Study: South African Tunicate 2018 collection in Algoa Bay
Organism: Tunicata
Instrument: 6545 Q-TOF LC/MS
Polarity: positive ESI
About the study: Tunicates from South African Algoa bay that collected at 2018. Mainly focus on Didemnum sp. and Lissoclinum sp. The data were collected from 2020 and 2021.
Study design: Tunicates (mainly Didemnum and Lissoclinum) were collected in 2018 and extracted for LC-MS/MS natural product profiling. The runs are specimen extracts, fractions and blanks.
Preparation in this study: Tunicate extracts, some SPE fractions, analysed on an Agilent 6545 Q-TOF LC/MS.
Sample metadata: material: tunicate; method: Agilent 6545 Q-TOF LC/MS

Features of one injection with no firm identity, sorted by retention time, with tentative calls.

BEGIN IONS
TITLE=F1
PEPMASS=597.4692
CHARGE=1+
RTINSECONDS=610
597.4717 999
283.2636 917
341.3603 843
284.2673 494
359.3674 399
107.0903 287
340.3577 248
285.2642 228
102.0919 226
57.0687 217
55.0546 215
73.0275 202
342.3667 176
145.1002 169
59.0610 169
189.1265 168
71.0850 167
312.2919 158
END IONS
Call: Small ions: 145.1002 C11H13+, 102.0919 C5H12NO+, 73.0275 C3H5O2+, 71.0850 C5H11+, 59.0610 C2H7N2+, 55.0546 C4H7+.

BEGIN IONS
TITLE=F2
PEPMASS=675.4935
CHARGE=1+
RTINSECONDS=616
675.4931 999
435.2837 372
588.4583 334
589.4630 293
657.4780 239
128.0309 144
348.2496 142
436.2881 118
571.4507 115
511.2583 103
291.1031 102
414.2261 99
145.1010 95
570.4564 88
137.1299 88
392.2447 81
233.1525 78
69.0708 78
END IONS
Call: C37H68N2NaO7+; most likely C37H68N2O7 as [M+Na]+. No structure assigned.
Assigned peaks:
  69.0708: C5H9+
  128.0309: C3H7NNaO3+
  145.1010: C11H13+
  233.1525: C15H21O2+
  348.2496: C19H35NNaO3+
  392.2447: C22H34NO5+
  588.4583: C34H63NNaO5+
  657.4780: C37H66N2NaO6+
  675.4931: C37H68N2NaO7+ precursor
Structure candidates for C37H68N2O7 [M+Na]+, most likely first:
  CC(C)CCCCCCCC=CCCC(=O)OC(CCCCCCCCCCCC(C)C)CC(=O)NCC(=O)NC(CO)C(=O)O (45%)
  CCCCCC=CCCCCCCCC(=O)OC(CCCCCCCC)CCCCCCCC(=O)NCC(=O)NC(CO)C(=O)O (4%)
  not listed (51%)

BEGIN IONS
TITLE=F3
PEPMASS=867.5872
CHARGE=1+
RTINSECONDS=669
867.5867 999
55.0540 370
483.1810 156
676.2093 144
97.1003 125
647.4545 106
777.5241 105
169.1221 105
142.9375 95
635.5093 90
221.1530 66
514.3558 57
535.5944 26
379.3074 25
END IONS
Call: Small ions: 97.1003 C7H13+, 55.0540 C4H7+.
